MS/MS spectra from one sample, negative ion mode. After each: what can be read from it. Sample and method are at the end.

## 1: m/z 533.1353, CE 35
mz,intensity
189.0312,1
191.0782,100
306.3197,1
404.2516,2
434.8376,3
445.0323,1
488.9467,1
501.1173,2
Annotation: Best ion formula, uncertain: C18H29O18-. A better scan would help confirm this. Some main peaks are unassigned, so the spectrum may be mixed. The spectrum may be mixed. Retention 15.0 min.

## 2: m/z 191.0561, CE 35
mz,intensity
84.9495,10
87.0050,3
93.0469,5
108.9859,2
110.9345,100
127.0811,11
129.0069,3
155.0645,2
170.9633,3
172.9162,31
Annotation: Best ion formula, uncertain: C7H11O6-. A better scan would help confirm this. Some main peaks are unassigned, so the spectrum may be mixed. The spectrum may be mixed. Retention 15.0 min.

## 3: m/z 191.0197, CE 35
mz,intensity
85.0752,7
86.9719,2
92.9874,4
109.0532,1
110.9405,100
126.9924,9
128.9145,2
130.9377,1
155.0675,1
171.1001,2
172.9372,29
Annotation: Best ion formula, uncertain: C6H7O7-. A better scan would help confirm this. Some main peaks are unassigned, so the spectrum may be mixed. The spectrum may be mixed. Retention 15.1 min.

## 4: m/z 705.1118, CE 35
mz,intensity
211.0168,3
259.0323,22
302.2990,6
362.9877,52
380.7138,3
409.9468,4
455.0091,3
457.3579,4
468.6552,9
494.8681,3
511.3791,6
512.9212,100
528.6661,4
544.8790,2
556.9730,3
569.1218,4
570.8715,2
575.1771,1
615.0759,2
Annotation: Candidate ion formulas, none certain: C28H32BrF2N2O12- (score 0.50, explains 62%). Retention 15.1 min.

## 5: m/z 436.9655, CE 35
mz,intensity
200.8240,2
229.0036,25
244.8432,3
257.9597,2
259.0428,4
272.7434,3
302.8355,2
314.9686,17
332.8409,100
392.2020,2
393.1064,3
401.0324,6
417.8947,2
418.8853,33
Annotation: Likely inorganic or metal-containing ion. Retention 15.5 min.

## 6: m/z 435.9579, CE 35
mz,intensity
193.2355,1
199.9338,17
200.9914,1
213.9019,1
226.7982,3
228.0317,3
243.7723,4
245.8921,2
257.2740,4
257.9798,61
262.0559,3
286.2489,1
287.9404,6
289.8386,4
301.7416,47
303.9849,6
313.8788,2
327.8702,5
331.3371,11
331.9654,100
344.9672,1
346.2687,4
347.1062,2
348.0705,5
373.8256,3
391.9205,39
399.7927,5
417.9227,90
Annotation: Likely inorganic or metal-containing ion. Retention 15.5 min.

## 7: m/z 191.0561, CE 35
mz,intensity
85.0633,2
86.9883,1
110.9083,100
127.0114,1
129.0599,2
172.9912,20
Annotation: The ion is C7H11O6-. A better scan would help confirm this. Some main peaks are unassigned, so the spectrum may be mixed. The spectrum may be mixed. Retention 15.6 min.

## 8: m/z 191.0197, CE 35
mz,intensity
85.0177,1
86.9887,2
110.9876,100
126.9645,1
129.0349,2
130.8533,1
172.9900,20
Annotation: Best ion formula, uncertain: C6H7O7-. A better scan would help confirm this. Some main peaks are unassigned, so the spectrum may be mixed. The spectrum may be mixed. Retention 15.6 min.

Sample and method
Listed for the study as a whole: Petroselinum crispum, blank sample
Acquired on: LTQ-FT (Thermo Fisher Scientific)
Sample metadata: treatment: greenhouse grown, 15N labeled; tissue: shoot; cultivar: Paramount
Title: LC-MS analysis of parsley
Repository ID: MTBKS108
